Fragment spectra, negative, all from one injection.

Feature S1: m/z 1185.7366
    "152.9950","1000" (C3H6O5P-)
    "231.2807","260"
    "279.2330","682" (C18H31O2-)
    "301.2220","312"
    "415.2241","429" (C21H36O6P-)
    "433.2356","503" (C21H38O7P-)
    "433.3467","266" (C31H45O-)
    "528.1544","278"
    "1164.3243","301"
    "1185.7319","676" (precursor)
Call: Best ion formula, uncertain: C63H111O16P2-. tR 1004 s. Collision energy 25.
Chance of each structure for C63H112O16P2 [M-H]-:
- CCCCCC=CCC=CCCCCCCCC(=O)OCC(O)COP(=O)(O)OCC(O)COP(=O)(O)OCC(COC(=O)CCCCCCCC=CCC=CCCCCC)OC(=O)CCCCCCCC=CCC=CCCCCC: 30%
- 1,2,2'-trilinoleoyl-,1'-monolysocardiolipin, CCCCCC=CCC=CCCCCCCCC(=O)OCC(COP(=O)(O)OCC(O)COP(=O)(O)OCC(CO)OC(=O)CCCCCCCC=CCC=CCCCCC)OC(=O)CCCCCCCC=CCC=CCCCCC: 15%
- none of these: 55%

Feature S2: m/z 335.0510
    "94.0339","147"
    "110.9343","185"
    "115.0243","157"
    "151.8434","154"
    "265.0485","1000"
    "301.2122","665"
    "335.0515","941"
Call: [M-H]- of C15H10F6O2; probably Bisphenol AF, Oc1ccc(C(c2ccc(O)cc2)(C(F)(F)F)C(F)(F)F)cc1 or a near isomer. tR 1005 s. Collision energy 25.

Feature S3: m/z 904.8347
    "110.9455","36"
    "139.0745","38"
    "178.9835","40"
    "227.1123","47"
    "227.1336","73"
    "255.2325","1000" (C16H31O2-)
    "301.2353","41"
    "371.2031","50"
    "696.4673","41"
Call: Best ion formula, uncertain: C57H110NO6-. tR 1008 s. Collision energy 25.

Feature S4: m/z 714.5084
    "98.1339","72"
    "100.8551","77"
    "110.9404","96"
    "127.8504","70"
    "221.9290","86"
    "231.2883","89"
    "255.2323","418" (C16H31O2-)
    "279.2329","1000" (C18H31O2-)
    "281.2476","135" (C18H33O2-)
    "285.9365","76"
    "347.8569","79"
    "465.8712","86"
    "471.2219","78"
    "714.5086","234" (precursor)
Call: Likely formula C39H74NO8P ([M-H]-, ion C39H73NO8P-). Likely class: Glycerophospholipids. tR 1009 s. Collision energy 25.

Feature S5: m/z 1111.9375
    "78.9577","51"
    "95.9741","32"
    "168.0423","132" (C4H11NO4P-)
    "197.2267","36"
    "218.2738","34"
    "250.0524","35"
    "283.2642","360" (C18H35O2-)
    "285.0940","37"
    "301.2144","40"
    "381.8606","34"
    "503.5221","40"
    "617.7308","39"
    "754.2167","39"
    "767.6443","629" (C45H88N2O5P-)
    "1051.6779","63"
    "1051.9165","1000" (C63H124N2O7P-)
Call: Best ion formula, uncertain: C65H128N2O9P-. tR 1010 s. Collision energy 25.
Chance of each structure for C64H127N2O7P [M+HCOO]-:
- CCCCCCCCCCCCC=CC(OC(=O)CCCCCCCCCCCCCCCCC)C(COP(=O)([O-])OCC[N+](C)(C)C)NC(=O)CCCCCCCCCCCCCCCCCCCCCCC: 25%
- none of these: 75%

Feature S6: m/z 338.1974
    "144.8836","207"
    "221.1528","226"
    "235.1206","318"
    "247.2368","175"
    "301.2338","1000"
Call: Best ion formula, uncertain: C18H28NO5-. Some main peaks are unassigned, so the spectrum may be mixed. tR 1012 s. Collision energy 25.

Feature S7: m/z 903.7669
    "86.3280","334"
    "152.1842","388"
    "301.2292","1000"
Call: Best ion formula, uncertain: C56H103O8-. This scan alone may not settle the call. Some main peaks are unassigned, so the spectrum may be mixed. tR 1013 s. Collision energy 25.

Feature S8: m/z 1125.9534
    "78.9579","45"
    "144.1844","21"
    "163.8055","26"
    "168.0420","98"
    "187.9553","21"
    "283.2638","303" (C18H35O2-)
    "301.2264","80"
    "781.6604","607" (C46H90N2O5P-)
    "853.4150","25"
    "929.2640","24"
    "1065.9315","1000" (C64H126N2O7P-)
    "1066.3168","26"
Call: [M+HCOO]- of C65H129N2O7P; a weak lead is CCCCCCCCCCCCCC=CC(OC(=O)CCCCCCCCCCCCCCCCC)C(COP(=O)([O-])OCC[N+](C)(C)C)NC(=O)CCCCCCCCCCCCCCCCCCCCCCC or something close to it. tR 1016 s. Collision energy 25.
Chance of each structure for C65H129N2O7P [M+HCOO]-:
- CCCCCCCCCCCCCC=CC(OC(=O)CCCCCCCCCCCCCCCCC)C(COP(=O)([O-])OCC[N+](C)(C)C)NC(=O)CCCCCCCCCCCCCCCCCCCCCCC: 16%
- CCCCCCCCCCCC=CC(OC(=O)CCCCCCCCCCCCCCCCC)C(COP(=O)([O-])OCC[N+](C)(C)C)NC(=O)CCCCCCCCCCCCCCCCCCCCCCCCC: 7%
- none of these: 77%

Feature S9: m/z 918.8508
    "205.2273","21"
    "255.2328","1000" (C16H31O2-)
    "283.2654","26"
    "377.7674","23"
    "734.6633","24"
Call: Best ion formula, uncertain: C58H112NO6-. tR 1017 s. Collision energy 25.

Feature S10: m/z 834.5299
    "78.9574","207"
    "110.9262","169"
    "152.9950","302" (C3H6O5P-)
    "283.2657","1000"
    "294.8023","206"
    "301.2405","686" (C20H31NO-•)
    "303.2332","341" (C20H31O2-)
    "413.3191","201" (C24H46O3P-)
    "419.2560","639" (C21H40O6P-)
    "747.4985","427"
    "834.5299","249" (precursor)
Call: Ion formula C46H77NO10P-; adduct and structure open. Likely class: Glycerophospholipids. tR 1020 s. Collision energy 25.

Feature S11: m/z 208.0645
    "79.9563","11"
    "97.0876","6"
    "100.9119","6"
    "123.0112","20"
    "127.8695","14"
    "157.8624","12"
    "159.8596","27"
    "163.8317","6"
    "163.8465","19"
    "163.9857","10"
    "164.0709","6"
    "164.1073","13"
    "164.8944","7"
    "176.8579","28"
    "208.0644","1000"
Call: Likely inorganic or metal-containing ion. This scan alone may not settle the call. tR 1022 s. Collision energy 25.

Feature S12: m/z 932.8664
    "77.9292","67"
    "127.9182","92"
    "228.8304","99"
    "255.2325","1000" (C16H31O2-)
    "283.2654","95"
    "301.2148","91"
Call: Best ion formula, uncertain: C59H114NO6-. This scan alone may not settle the call. tR 1023 s. Collision energy 25.

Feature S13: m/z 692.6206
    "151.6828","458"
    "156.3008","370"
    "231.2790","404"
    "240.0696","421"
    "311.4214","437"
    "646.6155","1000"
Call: Ion formula C43H82NO5-; adduct and structure open. Some main peaks are unassigned, so the spectrum may be mixed. tR 1028 s. Collision energy 25.

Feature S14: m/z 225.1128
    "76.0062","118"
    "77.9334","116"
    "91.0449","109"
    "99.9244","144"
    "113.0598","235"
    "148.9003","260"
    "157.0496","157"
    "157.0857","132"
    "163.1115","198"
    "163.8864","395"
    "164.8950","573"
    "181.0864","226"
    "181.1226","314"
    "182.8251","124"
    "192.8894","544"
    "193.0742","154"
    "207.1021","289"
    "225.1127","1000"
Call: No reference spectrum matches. No confident formula. Neutral losses: H2O to 207.1021, CO2 to 181.1226. The spectrum may be mixed. tR 1029 s. Collision energy 25.

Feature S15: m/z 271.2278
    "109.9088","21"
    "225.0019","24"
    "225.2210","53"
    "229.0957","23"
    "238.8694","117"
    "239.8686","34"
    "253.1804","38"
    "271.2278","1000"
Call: Best ion formula, uncertain: C16H31O3-. This scan alone may not settle the call. tR 1030 s. Collision energy 25.

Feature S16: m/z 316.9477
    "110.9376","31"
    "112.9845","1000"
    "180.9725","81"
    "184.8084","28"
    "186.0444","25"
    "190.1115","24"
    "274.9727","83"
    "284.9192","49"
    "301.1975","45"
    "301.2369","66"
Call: Likely inorganic or metal-containing ion. This scan alone may not settle the call. tR 1030 s. Collision energy 25.

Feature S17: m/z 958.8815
    "216.0344","89"
    "217.9714","83"
    "232.0980","85" (C13H14NO3-)
    "281.2474","407" (C18H33O2-)
    "283.2639","1000" (C18H35O2-)
    "301.2136","332"
    "357.4350","90"
    "376.6595","90"
    "741.9392","112"
    "887.9932","100"
Call: Best ion formula, uncertain: C61H116NO6-. This scan alone may not settle the call. tR 1030 s. Collision energy 25.

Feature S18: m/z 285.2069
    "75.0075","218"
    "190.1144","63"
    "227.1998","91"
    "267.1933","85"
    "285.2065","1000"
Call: Best ion formula, uncertain: C16H29O4-. This scan alone may not settle the call. tR 1030 s. Collision energy 25.

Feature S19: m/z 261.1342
    "90.9330","70"
    "100.8706","75"
    "125.0964","408" (C8H13O-)
    "146.9230","106"
    "187.0970","1000" (C9H15O4-)
    "190.9402","89"
    "215.0063","138"
    "261.1344","426" (precursor)
Call: Best ion formula, uncertain: C12H21O6-. The spectrum may be mixed. tR 1031 s. Collision energy 25.

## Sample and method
Organism or sample type: Mus musculus
MS platform: Thermo Q Exactive Plus Orbitrap
Preparation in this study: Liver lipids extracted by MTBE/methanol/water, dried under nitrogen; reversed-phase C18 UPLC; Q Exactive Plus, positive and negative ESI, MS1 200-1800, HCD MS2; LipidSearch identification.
Time: 3 h NAC
Method: negative mode, reversed phase C18
Treatment: 24 h fasting then N-acetylcysteine
Genotype: wild type
Material: liver
Title: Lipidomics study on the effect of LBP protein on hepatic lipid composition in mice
